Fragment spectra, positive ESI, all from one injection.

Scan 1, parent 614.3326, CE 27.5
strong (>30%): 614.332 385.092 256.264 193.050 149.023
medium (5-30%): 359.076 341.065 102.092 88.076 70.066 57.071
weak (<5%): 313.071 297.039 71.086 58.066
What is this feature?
Low-mass fragments fit 102.092 C5H12NO+, 88.076 C4H10NO+, 70.066 C4H8N+. Tentative formulas, best first: C34H48NO9+ (94% of fragment height); C27H53NO12P+ (94% of fragment height).

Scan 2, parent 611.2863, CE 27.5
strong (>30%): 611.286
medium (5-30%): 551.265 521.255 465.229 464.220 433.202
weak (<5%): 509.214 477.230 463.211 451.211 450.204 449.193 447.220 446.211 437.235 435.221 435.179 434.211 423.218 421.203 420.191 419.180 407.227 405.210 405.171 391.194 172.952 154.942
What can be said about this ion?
Neutral losses: C2H4O2 to 551.265, C6H10O4 to 465.229. Likely formula C35H38N4O6 ([M+H]+, ion C35H39N4O6+). Class: Tetrapyrroles and derivatives.

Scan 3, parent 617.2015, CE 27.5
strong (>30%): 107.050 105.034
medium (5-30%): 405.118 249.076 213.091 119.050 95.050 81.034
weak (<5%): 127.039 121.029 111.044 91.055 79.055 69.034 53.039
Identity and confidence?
Low-mass fragments fit 107.050 C7H7O+, 95.050 C6H7O+, 81.034 C5H5O+. Tentative formulas, best first: C34H33O11+ (94% of fragment height). Top candidate: [M+H]+ of C34H32O11.

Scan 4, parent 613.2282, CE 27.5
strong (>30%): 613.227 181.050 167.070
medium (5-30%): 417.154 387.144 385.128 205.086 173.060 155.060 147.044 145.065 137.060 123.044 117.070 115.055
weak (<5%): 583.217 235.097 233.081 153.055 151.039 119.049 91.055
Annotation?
Best ion formula, uncertain: C32H37O12+. Class: Furanoid lignans.

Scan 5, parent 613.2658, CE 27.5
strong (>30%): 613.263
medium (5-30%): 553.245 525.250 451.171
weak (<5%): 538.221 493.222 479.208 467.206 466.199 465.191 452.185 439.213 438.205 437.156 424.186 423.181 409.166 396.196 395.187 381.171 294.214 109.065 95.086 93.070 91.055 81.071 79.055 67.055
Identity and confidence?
Neutral losses: C2H4O2 to 553.245. Low-mass fragments fit 109.065 C7H9O+, 95.086 C7H11+, 93.070 C7H9+, 91.055 C7H7+, 81.071 C6H9+, 79.055 C6H7+, 67.055 C5H7+.

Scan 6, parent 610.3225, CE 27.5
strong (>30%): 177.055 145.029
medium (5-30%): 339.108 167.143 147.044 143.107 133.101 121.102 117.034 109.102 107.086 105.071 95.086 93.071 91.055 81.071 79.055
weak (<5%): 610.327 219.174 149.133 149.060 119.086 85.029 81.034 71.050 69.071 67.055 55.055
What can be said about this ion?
Likely formula C31H44O11 ([M+NH4]+, ion C31H48NO11+).

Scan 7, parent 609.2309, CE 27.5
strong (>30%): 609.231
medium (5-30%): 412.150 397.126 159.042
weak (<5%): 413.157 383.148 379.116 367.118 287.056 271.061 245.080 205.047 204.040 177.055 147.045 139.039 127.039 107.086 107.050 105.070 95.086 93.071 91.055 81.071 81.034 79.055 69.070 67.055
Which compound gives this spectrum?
Tentatively COc1cc(CC2COC(c3cc(OC)c(OC(CO)C(O)c4ccc(O)c(OC)c4)c(OC)c3)C2CO)ccc1O or a related isomer (C31H38O11, [M+Na]+).
Ranked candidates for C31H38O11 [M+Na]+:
COc1cc(CC2COC(c3cc(OC)c(OC(CO)C(O)c4ccc(O)c(OC)c4)c(OC)c3)C2CO)ccc1O 25%
COc1cc(C(O)C(CO)Oc2c(OC)cc(C3Oc4c(OC)cc(CCCO)cc4C3CO)cc2OC)ccc1O 24%
not listed 51%

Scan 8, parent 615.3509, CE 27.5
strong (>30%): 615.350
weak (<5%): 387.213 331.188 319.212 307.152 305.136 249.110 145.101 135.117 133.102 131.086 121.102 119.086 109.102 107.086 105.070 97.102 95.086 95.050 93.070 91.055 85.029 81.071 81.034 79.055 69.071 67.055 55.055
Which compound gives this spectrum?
Likely formula C33H52O9 ([M+Na]+, ion C33H52NaO9+).

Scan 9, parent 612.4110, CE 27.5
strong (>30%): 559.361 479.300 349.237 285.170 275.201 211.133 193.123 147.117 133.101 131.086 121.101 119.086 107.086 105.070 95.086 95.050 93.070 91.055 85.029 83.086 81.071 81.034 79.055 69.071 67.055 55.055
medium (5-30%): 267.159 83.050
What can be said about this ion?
Best ion formula, uncertain: C33H58NO9+.

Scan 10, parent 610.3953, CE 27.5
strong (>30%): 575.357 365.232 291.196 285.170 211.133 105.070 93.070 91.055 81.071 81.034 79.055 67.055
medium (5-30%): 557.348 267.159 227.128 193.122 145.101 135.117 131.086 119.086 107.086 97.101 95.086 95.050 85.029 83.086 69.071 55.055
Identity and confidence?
Likely formula C33H52O9 ([M+NH4]+, ion C33H56NO9+).

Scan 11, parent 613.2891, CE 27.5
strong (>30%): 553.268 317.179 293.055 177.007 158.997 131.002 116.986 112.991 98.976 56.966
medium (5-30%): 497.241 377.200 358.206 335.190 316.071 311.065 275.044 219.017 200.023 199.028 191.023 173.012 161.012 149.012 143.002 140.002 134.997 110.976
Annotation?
Neutral losses: C2H4O2 to 553.268.

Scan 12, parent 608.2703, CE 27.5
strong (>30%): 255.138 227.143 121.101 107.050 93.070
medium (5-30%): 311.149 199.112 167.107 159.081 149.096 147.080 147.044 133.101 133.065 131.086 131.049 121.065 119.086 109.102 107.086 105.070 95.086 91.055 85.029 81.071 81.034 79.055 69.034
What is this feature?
Low-mass fragments fit 149.096 C10H13O+, 121.101 C9H13+, 107.086 C8H11+, 107.050 C7H7O+, 105.070 C8H9+, 93.070 C7H9+, 91.055 C7H7+, 79.055 C6H7+. Tentative formulas, best first: C30H42NO12+ (100% of fragment height). Top candidate: [M+NH4]+ of C30H38O12.

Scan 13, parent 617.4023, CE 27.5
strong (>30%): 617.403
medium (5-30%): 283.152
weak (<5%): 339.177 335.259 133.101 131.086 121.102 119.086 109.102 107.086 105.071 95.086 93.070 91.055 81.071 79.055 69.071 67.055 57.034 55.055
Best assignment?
Likely formula C34H58O8 ([M+Na]+, ion C34H58NaO8+).

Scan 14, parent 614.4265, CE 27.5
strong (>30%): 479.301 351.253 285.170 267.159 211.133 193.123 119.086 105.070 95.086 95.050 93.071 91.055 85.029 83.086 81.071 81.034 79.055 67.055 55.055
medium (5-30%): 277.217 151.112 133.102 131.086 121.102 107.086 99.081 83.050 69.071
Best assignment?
Likely formula C33H56O9 ([M+NH4]+, ion C33H60NO9+).

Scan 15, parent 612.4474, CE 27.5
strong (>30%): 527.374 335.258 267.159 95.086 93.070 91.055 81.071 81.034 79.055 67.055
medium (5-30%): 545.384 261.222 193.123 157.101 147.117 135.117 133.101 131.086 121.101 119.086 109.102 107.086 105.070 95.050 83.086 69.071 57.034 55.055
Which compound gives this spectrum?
Likely formula C34H58O8 ([M+NH4]+, ion C34H62NO8+).

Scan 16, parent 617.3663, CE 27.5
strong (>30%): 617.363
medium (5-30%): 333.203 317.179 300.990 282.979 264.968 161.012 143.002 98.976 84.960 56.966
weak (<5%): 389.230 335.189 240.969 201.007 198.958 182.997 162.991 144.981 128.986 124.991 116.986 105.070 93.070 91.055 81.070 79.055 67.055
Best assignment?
Low-mass fragments fit 105.070 C8H9+, 93.070 C7H9+, 91.055 C7H7+, 81.070 C6H9+, 79.055 C6H7+, 67.055 C5H7+.

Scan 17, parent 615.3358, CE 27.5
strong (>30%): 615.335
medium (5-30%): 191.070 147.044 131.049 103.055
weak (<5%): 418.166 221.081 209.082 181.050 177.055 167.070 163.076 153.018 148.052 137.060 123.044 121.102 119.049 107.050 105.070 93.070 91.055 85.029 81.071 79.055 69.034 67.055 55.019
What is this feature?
Low-mass fragments fit 121.102 C9H13+, 107.050 C7H7O+, 105.070 C8H9+, 103.055 C8H7+, 93.070 C7H9+, 91.055 C7H7+, 81.071 C6H9+, 79.055 C6H7+. Tentative formulas, best first: C31H51O12+ (96% of fragment height).

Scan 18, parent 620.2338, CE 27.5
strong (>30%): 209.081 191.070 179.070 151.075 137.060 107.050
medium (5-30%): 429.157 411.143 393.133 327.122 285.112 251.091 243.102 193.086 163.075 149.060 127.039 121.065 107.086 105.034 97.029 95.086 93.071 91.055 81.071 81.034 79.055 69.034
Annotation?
Best ion formula, uncertain: C30H38NO13+.

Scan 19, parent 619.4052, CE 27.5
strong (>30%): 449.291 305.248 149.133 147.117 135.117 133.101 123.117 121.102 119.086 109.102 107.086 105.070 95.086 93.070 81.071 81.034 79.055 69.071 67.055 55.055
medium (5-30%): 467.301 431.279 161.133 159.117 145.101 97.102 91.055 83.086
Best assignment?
Low-mass fragments fit 121.102 C9H13+, 119.086 C9H11+, 109.102 C8H13+, 107.086 C8H11+, 105.070 C8H9+, 95.086 C7H11+, 93.070 C7H9+, 81.071 C6H9+.

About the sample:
Organism listed for the study: Salix chienii
Mass spectrometer: Q Exactive
Title: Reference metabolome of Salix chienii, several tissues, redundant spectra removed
